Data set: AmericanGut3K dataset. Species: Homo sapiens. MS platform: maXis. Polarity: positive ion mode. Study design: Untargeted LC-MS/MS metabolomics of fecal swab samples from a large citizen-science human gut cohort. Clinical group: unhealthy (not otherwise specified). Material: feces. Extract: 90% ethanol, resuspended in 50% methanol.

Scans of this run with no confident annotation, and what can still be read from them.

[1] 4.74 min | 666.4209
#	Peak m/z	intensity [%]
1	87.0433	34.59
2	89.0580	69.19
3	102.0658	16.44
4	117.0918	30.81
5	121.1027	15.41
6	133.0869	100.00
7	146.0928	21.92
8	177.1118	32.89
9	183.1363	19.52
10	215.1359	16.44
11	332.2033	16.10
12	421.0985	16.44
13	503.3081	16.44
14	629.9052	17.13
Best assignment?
Small ions: 87.0433 C4H7O2+.

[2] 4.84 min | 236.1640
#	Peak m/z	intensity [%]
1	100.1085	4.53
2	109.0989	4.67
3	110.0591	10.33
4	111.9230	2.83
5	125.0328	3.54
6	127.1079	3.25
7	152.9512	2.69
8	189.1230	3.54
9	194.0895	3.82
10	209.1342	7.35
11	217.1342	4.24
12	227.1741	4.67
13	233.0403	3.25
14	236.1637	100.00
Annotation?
Ion formula probably C14H22NO2+.

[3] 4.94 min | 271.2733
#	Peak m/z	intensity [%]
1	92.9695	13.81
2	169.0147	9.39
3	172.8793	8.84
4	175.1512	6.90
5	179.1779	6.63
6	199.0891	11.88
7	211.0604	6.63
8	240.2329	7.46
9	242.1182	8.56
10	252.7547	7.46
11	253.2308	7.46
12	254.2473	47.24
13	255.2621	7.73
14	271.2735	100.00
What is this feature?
[M+H]+ of C16H34N2O; a weak lead is putrescine-C12:0, CCCCCCCCCCCC(=O)NCCCCN or something close to it.

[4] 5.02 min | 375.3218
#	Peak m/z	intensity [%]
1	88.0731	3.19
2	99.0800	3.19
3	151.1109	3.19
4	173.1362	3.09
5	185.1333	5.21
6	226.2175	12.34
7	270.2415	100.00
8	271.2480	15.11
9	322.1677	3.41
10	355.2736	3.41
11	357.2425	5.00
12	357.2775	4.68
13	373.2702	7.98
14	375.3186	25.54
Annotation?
Ion formula probably C20H43N2O4+. Confidence 0.57.
Peak assignments: 270.2415 C16H32NO2+; 375.3186 C20H43N2O4+ (precursor)

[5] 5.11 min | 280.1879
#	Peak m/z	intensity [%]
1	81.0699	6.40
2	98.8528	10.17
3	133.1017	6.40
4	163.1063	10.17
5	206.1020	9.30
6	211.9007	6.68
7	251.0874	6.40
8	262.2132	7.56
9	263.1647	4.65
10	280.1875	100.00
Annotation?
The ion is C14H27NNaO3+. This ion alone may not settle the call.

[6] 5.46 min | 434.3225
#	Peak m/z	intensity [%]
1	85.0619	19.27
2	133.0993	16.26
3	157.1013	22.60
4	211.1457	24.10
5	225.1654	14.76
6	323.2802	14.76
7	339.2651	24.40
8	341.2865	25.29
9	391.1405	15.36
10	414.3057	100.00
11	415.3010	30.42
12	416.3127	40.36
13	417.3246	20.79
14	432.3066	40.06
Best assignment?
Losses from the precursor: H2O to 416.3127. Small ions: 157.1013 C12H13+.

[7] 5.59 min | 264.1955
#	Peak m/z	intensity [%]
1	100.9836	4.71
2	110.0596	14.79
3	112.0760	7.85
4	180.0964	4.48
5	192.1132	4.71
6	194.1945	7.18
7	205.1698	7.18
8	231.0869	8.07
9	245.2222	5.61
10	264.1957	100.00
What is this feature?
Ion formula probably C16H26NO2+.

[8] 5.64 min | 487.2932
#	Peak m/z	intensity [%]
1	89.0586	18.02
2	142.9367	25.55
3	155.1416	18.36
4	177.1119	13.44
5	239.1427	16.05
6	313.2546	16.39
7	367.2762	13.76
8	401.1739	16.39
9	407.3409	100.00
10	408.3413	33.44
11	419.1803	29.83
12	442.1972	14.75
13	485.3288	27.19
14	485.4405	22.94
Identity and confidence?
Small ions: 89.0586 C4H9O2+. Often a marker: 89.0586 (polyethylene glycol unit); isomers are possible.
